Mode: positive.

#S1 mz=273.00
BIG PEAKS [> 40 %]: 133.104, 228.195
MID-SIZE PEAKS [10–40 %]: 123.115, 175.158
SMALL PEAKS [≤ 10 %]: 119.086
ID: Reads as inorganic or metal-containing ion. This scan alone may not settle the call. (p = 0.78). Observed at 1142 s.

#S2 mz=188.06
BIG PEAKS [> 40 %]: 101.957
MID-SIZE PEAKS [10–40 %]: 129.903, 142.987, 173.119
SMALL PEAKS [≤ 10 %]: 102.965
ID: Reads as inorganic or metal-containing ion. This scan alone may not settle the call. (p = 0.78). Observed at 1143 s.

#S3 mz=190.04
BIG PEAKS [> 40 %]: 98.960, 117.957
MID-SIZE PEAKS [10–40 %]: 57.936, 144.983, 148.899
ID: Reads as inorganic or metal-containing ion. This scan alone may not settle the call. (p = 0.78). Observed at 1143 s.

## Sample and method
Species: Mus musculus
MS platform: ABI Sciex 5600 TripleTOF
Treatment: none (chow diet)
Material: serum
Genotype: Ahr heterozygous (Ahr+/-)
This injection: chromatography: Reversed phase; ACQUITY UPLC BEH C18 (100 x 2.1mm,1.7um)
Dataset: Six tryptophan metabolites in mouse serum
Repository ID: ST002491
